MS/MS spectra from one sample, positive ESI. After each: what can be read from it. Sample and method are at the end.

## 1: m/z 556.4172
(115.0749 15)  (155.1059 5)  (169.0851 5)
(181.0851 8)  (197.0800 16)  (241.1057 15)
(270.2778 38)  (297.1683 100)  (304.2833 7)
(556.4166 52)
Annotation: Tentative composition C31H58NO7+. Estimated probability 0.64. Observed at 1339 s.
Peaks:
- 115.0749: C6H11O2+
- 155.1059: C9H15O2+
- 169.0851: C9H13O3+
- 181.0851: C10H13O3+
- 197.0800: C10H13O4+
- 241.1057: C12H17O5+
- 270.2778: C17H36NO+
- 297.1683: C16H25O5+
- 304.2833: C17H38NO3+
- 556.4166: precursor

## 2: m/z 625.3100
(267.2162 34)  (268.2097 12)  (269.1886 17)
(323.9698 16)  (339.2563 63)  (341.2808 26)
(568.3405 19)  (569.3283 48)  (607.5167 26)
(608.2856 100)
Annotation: Candidate ion formulas, none certain: C29H52N2NaO7P2+, score 0.10. Losses from the precursor: NH3 to 608.2856. Observed at 1885 s.

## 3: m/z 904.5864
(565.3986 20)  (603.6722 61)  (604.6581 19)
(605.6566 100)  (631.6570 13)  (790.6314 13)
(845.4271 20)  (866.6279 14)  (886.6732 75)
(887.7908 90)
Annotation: Tentative composition C47H87NO13P+. Observed at 2268 s.

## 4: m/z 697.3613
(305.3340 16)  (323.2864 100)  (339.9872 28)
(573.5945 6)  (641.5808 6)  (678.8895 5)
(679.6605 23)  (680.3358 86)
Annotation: Candidate ion formulas, none certain: C39H51F2N2O7+, score 0.18; C40H52F3N2O3S+, score 0.10. Losses from the precursor: NH3 to 680.3358. Observed at 3367 s.

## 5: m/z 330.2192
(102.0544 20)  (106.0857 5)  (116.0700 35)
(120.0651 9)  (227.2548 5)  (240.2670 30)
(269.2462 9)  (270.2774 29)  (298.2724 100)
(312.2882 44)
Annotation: Fragments with one fitting formula: 120.0651 C4H10NO3+, 116.0700 C5H10NO2+, 106.0857 C4H12NO2+, 102.0544 C4H8NO2+. Observed at 1428 s.

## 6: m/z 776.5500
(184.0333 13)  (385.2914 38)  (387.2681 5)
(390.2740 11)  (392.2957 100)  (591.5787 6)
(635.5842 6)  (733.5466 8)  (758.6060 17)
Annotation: Tentative composition C45H79NO7P+. This scan alone may not settle the call. Observed at 3009 s.

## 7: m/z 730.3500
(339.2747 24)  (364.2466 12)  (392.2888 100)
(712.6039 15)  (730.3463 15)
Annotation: Candidate ion formulas, none certain: C37H52N3O12+, score 0.13. Observed at 3291 s.

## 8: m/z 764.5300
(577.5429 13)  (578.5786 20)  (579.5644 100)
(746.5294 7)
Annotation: Tentative composition C40H77NO10P+. The selected precursor is its M+2 isotope peak. Observed at 1627 s.

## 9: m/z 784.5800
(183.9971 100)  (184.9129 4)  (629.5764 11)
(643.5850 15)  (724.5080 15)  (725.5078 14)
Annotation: Ion formula C44H83NO8P+; adduct and structure open. This scan alone may not settle the call. Some main peaks are unassigned, so the spectrum may be mixed. Observed at 2931 s.

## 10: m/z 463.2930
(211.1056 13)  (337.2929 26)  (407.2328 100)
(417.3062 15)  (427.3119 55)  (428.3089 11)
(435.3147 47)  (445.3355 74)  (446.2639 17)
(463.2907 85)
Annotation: Tentative composition C29H39N2O3+. Observed at 1375 s.

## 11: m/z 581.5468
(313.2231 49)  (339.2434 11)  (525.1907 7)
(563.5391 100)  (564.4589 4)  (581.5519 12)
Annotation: Tentative composition C37H73O4+. Estimated probability 0.80. Observed at 3415 s.
Peaks:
- 563.5391: C37H71O3+ loss of H2O
- 581.5519: precursor

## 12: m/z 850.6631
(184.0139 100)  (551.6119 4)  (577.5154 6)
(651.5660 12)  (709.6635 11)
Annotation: A weak lead: PC 42:3, C50H94NO8P, [M+H-H2O]+. This scan alone may not settle the call. Estimated probability 0.66. Observed at 3238 s.
Peaks:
- 551.6119: C38H79O+
- 577.5154: C37H69O4+

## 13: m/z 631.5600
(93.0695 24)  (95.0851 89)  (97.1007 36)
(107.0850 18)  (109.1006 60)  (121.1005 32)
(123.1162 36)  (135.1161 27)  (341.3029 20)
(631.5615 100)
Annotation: Tentative composition C41H75O4+. Observed at 1912 s.
Peaks:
- 93.0695: C7H9+
- 95.0851: C7H11+
- 97.1007: C7H13+
- 107.0850: C8H11+
- 109.1006: C8H13+
- 121.1005: C9H13+
- 123.1162: C9H15+
- 135.1161: C10H15+
- 341.3029: C21H41O3+
- 631.5615: precursor

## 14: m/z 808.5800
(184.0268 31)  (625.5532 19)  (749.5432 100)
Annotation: Tentative composition C46H83NO8P+. Estimated probability 0.66. Observed at 2615 s.
Peaks:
- 184.0268: C8H9O3P+•
- 625.5532: C42H73O3+ loss of C4H10NO5P
- 749.5432: C44H78O7P+ loss of C2H5NO

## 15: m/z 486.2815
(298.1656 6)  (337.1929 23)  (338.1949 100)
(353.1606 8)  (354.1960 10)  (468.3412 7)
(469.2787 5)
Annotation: Candidate ion formulas, none certain: C28H40NO6+, score 0.47. Observed at 1308 s.

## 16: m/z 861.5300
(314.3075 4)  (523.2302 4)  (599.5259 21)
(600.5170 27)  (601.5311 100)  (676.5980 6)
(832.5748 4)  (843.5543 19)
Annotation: Tentative composition C43H81NaO13P+. The selected precursor is its M+2 isotope peak. Estimated probability 0.50. Observed at 1475 s.

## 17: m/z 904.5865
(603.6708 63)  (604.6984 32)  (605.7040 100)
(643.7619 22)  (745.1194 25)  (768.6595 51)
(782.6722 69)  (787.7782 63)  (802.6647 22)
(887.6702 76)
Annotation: Tentative composition C47H87NO13P+. Some main peaks are unassigned, so the spectrum may be mixed. Observed at 2771 s.

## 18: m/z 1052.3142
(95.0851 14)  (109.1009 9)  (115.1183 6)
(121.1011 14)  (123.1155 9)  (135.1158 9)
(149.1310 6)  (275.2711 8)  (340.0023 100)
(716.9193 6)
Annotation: Fragments with one fitting formula: 135.1158 C10H15+, 123.1155 C9H15+, 121.1011 C9H13+, 109.1009 C8H13+, 95.0851 C7H11+. Observed at 1947 s.

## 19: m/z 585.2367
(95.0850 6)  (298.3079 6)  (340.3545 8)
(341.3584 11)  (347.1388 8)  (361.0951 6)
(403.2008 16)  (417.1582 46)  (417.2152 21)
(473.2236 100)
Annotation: Candidate ion formulas, none certain: C26H41N4O7S2+, score 0.12. Fragments with one fitting formula: 95.0850 C7H11+. Observed at 1908 s.

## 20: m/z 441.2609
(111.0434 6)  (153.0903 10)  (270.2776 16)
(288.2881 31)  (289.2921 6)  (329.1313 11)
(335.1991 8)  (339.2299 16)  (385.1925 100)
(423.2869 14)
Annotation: Fragments with one fitting formula: 111.0434 C6H7O2+. Observed at 1363 s.

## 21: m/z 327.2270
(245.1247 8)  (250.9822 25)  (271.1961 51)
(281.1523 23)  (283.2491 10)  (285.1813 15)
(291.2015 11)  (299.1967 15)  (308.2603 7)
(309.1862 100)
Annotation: Losses from the precursor: C2H4 to 299.1967, C3H6 to 285.1813. Observed at 1195 s.

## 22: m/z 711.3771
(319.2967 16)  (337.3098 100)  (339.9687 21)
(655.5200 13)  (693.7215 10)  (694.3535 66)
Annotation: Candidate ion formulas, none certain: C34H55N4O12+, score 0.34. Losses from the precursor: NH3 to 694.3535. Observed at 3149 s.

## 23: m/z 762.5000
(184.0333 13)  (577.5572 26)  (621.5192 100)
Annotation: Tentative composition C41H74NNaO8P+. Observed at 2053 s.

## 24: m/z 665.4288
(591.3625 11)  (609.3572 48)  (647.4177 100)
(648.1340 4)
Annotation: Candidate ion formulas, none certain: C43H57N2O4+, score 0.27. Losses from the precursor: H2O to 647.4177. Observed at 1874 s.

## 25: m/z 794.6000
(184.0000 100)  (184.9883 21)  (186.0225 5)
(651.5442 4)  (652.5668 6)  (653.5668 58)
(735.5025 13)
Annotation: A weak lead: PC 38:3, C46H86NO8P, [M+H-H2O]+. Estimated probability 0.57. Observed at 2431 s.
Peaks:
- 184.0000: C3H7NO6P+
- 651.5442: C40H76O4P+ loss of C6H9NO3

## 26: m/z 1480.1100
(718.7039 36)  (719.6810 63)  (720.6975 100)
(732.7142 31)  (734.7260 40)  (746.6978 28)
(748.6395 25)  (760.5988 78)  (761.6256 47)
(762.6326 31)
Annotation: Tentative composition C82H161O17P2+. Some main peaks are unassigned, so the spectrum may be mixed. Observed at 2703 s.

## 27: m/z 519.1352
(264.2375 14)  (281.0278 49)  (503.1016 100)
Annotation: Likely siloxane background ion. This scan alone may not settle the call. Estimated probability 0.93. Observed at 2487 s.

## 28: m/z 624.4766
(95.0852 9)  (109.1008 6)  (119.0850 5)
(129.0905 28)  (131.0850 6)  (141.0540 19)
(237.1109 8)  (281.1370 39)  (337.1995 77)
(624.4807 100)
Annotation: Candidate ion formulas, none certain: C36H66NO7+, score 0.32. Fragments with one fitting formula: 141.0540 C7H9O3+, 131.0850 C10H11+, 129.0905 C7H13O2+, 119.0850 C9H11+, 109.1008 C8H13+, 95.0852 C7H11+. Observed at 1438 s.

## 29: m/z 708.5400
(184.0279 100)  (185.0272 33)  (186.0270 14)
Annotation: Candidate ion formulas, none certain: C38H80NO6P2+, score 0.15. Observed at 2295 s.

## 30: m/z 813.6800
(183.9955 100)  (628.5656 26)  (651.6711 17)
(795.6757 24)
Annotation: Tentative composition C47H94N2O6P+. This scan alone may not settle the call. Observed at 3329 s.

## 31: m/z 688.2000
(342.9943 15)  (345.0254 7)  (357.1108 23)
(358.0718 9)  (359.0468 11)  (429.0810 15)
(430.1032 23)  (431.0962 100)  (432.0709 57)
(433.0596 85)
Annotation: Candidate ion formulas, none certain: C33H38NO13S+, score 0.08. Observed at 3118 s.

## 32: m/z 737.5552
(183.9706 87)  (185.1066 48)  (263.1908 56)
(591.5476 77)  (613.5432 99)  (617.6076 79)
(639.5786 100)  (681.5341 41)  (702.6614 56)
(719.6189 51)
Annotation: Likely the lipid SM 37:5;O2 (C42H77N2O6P, [M+H]+). This scan alone may not settle the call. Estimated probability 0.72. Observed at 3414 s.
Peaks:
- 185.1066: C12H13N2+
- 639.5786: C42H75N2O2+ loss of H3PO4

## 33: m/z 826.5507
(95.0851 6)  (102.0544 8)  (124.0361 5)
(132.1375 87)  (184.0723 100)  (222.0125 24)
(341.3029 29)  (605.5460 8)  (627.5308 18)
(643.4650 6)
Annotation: Fragments with one fitting formula: 132.1375 C7H18NO+, 102.0544 C4H8NO2+, 95.0851 C7H11+. Observed at 2034 s.

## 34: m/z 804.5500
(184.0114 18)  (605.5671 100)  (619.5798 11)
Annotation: Tentative composition C46H79NO8P+. This scan alone may not settle the call. Observed at 2062 s.

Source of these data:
Species: Homo sapiens
Mass spectrometer: LTQ Orbitrap Velos
Preparation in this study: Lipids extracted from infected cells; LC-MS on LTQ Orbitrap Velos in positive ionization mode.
Treatment: icSARS-CoV infection
Method: lipidomics, positive ionization, LTQ Orbitrap Velos
Material: cells
Time: 12 h post-infection
Strain: 2B4
Dose: MOI 5
Data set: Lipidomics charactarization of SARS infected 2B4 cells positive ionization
